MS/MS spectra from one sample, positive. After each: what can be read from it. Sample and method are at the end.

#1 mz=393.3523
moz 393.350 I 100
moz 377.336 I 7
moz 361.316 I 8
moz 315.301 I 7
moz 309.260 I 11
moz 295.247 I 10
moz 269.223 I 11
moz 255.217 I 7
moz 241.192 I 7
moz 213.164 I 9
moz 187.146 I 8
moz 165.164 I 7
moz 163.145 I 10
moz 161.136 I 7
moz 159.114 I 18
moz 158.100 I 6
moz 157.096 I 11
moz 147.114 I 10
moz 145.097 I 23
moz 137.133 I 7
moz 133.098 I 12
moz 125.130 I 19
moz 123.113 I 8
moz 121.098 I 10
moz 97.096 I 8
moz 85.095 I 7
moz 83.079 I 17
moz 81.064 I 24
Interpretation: Composition C29H45+; not identified further. This scan alone may not settle the call. Some main peaks are unassigned, so the spectrum may be mixed. Eluted at 345 s.

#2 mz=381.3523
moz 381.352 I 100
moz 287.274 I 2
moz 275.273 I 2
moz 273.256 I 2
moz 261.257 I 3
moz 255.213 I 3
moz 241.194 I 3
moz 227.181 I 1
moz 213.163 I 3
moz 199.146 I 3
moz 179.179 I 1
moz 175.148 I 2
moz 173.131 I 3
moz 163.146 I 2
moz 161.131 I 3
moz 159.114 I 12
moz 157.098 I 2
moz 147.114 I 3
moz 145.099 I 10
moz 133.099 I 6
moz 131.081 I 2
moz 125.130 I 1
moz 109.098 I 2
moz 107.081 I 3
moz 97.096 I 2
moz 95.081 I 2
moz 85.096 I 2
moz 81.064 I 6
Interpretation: Best ion formula, uncertain: C28H45+. This scan alone may not settle the call. Eluted at 349 s.

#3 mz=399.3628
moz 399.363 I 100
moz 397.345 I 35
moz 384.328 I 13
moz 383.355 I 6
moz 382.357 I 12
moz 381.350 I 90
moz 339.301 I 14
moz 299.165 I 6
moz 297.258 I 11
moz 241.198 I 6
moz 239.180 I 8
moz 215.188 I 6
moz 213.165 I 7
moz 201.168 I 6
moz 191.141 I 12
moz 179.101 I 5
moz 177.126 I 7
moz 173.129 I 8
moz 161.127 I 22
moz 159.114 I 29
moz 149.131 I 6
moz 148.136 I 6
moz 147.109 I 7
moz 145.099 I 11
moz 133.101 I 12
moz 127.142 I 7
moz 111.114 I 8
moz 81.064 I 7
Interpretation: Best ion formula, uncertain: C28H47O+. Class: Steroids and steroid derivatives. (p = 0.89). Eluted at 350 s.
Structure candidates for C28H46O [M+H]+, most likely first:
  6-methylprevitamin D, CC(=CC1=CCCC2(C)C1CCC2C(C)CCCC(C)C)C1=C(C)CCC(O)C1 (9%)
  episterol, C=C(CCC(C)C1CCC2C3=CCC4CC(O)CCC4(C)C3CCC21C)C(C)C (8%)
  ergosta-5,7-dien-3betabeta-ol, CC(C)C(C)CCC(C)C1CCC2C3=CC=C4CC(O)CCC4(C)C3CCC21C (7%)
  C=C1CCC(O)CC1=C(C)C=C1CCCC2(C)C1CCC2C(C)CCCC(C)C (3%)
  other (73%)
Peaks:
  133.101 C10H13+
  149.131 C11H17+
  177.126 C12H17O+
  191.141 C13H19O+
  213.165 C16H21+
  297.258 C22H33+
  339.301 C25H39+ (C3H8O lost)
  381.350 C28H45+ (H2O lost)
  399.363 precursor

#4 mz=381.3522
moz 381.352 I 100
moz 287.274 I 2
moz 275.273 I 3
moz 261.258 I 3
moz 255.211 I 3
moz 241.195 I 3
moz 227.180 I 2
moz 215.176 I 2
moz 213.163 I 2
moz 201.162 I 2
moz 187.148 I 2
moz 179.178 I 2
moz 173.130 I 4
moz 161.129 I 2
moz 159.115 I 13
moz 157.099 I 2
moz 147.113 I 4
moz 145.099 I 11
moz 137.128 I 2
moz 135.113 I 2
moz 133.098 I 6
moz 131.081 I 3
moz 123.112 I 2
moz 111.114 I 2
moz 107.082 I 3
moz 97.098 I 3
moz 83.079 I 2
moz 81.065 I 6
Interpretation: Best ion formula, uncertain: C28H45+. This scan alone may not settle the call. Eluted at 350 s.

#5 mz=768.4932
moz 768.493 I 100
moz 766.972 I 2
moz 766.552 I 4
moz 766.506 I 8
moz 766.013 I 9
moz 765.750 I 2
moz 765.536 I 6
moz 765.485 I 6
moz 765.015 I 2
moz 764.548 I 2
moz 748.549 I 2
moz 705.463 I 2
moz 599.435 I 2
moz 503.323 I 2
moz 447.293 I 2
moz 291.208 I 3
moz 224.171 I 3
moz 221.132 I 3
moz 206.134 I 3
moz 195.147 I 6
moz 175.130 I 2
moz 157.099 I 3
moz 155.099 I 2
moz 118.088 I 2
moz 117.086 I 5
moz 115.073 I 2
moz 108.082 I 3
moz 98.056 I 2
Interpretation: Best ion formula, uncertain: C40H76KNO8P+. Another ion of the same compound would help confirm this. Eluted at 351 s.

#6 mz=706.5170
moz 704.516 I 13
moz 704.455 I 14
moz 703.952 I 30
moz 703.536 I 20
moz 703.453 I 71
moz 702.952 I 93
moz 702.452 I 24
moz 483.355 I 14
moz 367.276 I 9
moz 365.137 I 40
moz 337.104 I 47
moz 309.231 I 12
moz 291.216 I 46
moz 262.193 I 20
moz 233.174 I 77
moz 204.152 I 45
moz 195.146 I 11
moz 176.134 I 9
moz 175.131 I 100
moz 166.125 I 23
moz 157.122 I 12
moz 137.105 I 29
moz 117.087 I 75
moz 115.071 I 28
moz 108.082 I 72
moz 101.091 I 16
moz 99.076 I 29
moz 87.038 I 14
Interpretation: Best ion formula, uncertain: C41H73NO6P+. Another ion of the same compound would help confirm this. Some main peaks are unassigned, so the spectrum may be mixed. Eluted at 354 s.

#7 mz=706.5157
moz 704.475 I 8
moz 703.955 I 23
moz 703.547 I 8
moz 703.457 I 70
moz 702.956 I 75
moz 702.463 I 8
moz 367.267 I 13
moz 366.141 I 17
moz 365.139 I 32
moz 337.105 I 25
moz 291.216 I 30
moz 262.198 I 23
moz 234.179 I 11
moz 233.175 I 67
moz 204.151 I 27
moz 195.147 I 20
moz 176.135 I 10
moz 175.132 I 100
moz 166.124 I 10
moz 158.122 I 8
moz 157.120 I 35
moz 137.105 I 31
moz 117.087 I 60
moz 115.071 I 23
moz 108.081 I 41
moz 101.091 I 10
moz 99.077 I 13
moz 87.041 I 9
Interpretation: Small ions: 166.124 C10H16NO+, 108.081 C7H10N+. No confident formula. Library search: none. Eluted at 355 s.

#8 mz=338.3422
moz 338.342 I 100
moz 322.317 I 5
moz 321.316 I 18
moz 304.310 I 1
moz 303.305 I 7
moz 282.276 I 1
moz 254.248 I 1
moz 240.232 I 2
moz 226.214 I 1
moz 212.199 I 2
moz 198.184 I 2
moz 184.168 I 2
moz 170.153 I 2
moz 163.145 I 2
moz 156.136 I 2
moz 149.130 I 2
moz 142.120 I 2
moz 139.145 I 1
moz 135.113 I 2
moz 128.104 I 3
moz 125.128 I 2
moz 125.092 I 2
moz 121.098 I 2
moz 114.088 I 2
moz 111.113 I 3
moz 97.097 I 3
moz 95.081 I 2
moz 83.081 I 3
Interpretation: Tentatively the lipid FA 22:1 amide (C22H43NO, [M+H]+). This scan alone may not settle the call. (p = 0.53). Eluted at 355 s.
Peaks:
  142.120 C8H16NO+
  149.130 C11H17+
  156.136 C9H18NO+
  170.153 C10H20NO+
  184.168 C11H22NO+
  198.184 C12H24NO+
  212.199 C13H26NO+
  226.214 C14H28NO+
  240.232 C15H30NO+ (C7H14 lost)
  254.248 C16H32NO+ (C6H12 lost)
  282.276 C18H36NO+ (C4H8 lost)
  303.305 C22H39+ (H2O + NH3 lost)
  321.316 C22H41O+ (NH3 lost)
  338.342 precursor

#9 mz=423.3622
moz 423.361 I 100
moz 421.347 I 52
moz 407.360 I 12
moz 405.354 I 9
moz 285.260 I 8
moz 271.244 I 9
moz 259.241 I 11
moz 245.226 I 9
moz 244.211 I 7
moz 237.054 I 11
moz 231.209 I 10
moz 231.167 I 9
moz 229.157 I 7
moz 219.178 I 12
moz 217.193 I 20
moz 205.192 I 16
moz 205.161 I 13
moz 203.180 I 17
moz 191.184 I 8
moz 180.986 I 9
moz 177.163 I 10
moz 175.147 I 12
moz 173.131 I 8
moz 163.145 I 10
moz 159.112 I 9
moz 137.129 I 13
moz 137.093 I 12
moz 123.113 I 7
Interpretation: Best ion formula, uncertain: C30H47O+. Eluted at 357 s.

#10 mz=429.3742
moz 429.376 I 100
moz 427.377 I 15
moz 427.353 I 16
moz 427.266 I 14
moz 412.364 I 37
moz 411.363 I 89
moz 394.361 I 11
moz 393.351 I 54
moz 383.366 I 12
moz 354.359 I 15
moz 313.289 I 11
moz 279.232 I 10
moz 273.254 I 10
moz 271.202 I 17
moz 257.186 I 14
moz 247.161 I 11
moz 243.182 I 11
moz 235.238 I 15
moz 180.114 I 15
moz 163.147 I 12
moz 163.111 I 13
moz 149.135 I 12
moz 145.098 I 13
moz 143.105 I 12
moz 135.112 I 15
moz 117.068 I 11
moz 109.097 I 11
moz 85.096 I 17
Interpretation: Best ion formula, uncertain: C29H49O2+. (p = 0.83). Eluted at 357 s.
Peaks:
  117.068 C9H9+
  143.105 C8H15O2+
  163.111 C11H15O+
  163.147 C12H19+
  257.186 C18H25O+
  271.202 C19H27O+
  273.254 C20H33+
  279.232 C18H31O2+
  313.289 C23H37+
  383.366 C28H47+ (CH2O2 lost)
  393.351 C29H45+ (2 H2O lost)
  411.363 C29H47O+ (H2O lost)
  429.376 precursor

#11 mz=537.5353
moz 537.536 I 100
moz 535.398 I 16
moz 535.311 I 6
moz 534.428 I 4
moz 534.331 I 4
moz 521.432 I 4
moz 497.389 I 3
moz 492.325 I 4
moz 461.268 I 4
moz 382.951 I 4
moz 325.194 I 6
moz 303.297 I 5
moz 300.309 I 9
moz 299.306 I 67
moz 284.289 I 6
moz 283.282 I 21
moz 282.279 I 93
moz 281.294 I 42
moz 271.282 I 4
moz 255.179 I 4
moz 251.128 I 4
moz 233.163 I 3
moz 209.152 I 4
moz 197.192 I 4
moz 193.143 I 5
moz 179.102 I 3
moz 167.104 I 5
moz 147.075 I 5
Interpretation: [M+H]+ of C34H68N2O2; a weak lead is N-[2-(hexadecanoylamino)ethyl]hexadecanamide, CCCCCCCCCCCCCCCC(=O)NCCNC(=O)CCCCCCCCCCCCCCC or something close to it. Class: Fatty Acyls. This scan alone may not settle the call. (p = 0.63). Eluted at 359 s.
Structure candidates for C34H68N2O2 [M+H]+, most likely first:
  N-[2-(hexadecanoylamino)ethyl]hexadecanamide, CCCCCCCCCCCCCCCC(=O)NCCNC(=O)CCCCCCCCCCCCCCC (63%)
  other (37%)
Peaks:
  209.152 C13H21O2+
  281.294 C18H37N2+
  282.279 C18H36NO+
  299.306 C18H39N2O+
  303.297 C17H39N2O2+
  537.536 precursor

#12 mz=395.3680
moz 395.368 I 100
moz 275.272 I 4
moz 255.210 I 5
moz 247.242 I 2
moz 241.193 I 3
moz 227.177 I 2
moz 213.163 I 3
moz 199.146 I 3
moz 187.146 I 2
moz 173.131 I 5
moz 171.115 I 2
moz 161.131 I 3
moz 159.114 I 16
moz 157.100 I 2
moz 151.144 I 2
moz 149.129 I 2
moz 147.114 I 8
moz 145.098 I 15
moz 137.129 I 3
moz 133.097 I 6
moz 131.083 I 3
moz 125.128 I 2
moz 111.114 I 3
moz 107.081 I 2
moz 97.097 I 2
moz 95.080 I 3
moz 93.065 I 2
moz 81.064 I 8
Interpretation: Composition C29H47+; not identified further. This scan alone may not settle the call. Eluted at 359 s.

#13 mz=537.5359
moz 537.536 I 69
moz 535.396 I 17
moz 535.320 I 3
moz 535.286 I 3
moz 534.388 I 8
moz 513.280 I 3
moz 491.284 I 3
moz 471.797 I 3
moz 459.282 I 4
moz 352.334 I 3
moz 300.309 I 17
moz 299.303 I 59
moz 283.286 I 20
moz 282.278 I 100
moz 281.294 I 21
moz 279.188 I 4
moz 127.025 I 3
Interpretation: [M+H]+ of C34H68N2O2; a weak lead is N-[2-(hexadecanoylamino)ethyl]hexadecanamide, CCCCCCCCCCCCCCCC(=O)NCCNC(=O)CCCCCCCCCCCCCCC or something close to it. Class: Fatty Acyls. This scan alone may not settle the call. (p = 0.63). Eluted at 359 s.
Structure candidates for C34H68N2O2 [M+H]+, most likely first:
  N-[2-(hexadecanoylamino)ethyl]hexadecanamide, CCCCCCCCCCCCCCCC(=O)NCCNC(=O)CCCCCCCCCCCCCCC (63%)
  other (37%)
Peaks:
  281.294 C18H37N2+
  282.278 C18H36NO+
  299.303 C18H39N2O+
  537.536 precursor

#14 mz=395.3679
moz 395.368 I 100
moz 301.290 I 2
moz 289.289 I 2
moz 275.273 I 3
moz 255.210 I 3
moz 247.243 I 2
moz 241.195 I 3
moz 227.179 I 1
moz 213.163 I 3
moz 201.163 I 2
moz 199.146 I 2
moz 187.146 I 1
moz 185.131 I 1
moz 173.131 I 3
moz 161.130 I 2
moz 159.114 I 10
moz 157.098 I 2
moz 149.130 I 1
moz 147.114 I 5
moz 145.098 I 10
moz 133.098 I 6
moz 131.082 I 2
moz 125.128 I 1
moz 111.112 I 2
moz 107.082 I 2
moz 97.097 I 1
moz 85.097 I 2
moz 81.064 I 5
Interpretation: Best ion formula, uncertain: C29H47+. This scan alone may not settle the call. Eluted at 360 s.

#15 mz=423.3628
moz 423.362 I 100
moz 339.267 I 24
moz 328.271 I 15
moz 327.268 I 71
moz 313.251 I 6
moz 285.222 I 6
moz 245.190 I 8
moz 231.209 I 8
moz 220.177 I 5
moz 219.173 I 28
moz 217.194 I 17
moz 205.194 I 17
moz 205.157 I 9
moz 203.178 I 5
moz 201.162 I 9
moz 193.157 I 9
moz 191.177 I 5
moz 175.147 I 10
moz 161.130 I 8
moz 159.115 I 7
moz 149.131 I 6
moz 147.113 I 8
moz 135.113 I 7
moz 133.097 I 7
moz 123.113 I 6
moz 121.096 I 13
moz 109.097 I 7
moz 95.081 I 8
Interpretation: C30H47O+; most likely C30H46O as [M+H]+. No structure assigned. (p = 0.84). Eluted at 360 s.
Peaks:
  149.131 C11H17+
  159.115 C12H15+
  175.147 C13H19+
  191.177 C14H23+
  193.157 C13H21O+
  201.162 C15H21+
  203.178 C15H23+
  205.157 C14H21O+
  205.194 C15H25+
  217.194 C16H25+
  219.173 C15H23O+
  231.209 C17H27+
  245.190 C17H25O+
  285.222 C20H29O+
  313.251 C22H33O+
  327.268 C23H35O+ (C7H12 lost)
  339.267 C24H35O+ (C6H12 lost)
  423.362 precursor

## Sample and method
Sample origin: Homo sapiens
Acquired on: maXis
Study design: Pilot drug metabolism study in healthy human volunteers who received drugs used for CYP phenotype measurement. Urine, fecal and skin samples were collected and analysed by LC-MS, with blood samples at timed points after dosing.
This injection: clinical group: healthy; material: skin
Dataset: DrugMetabolism
Repository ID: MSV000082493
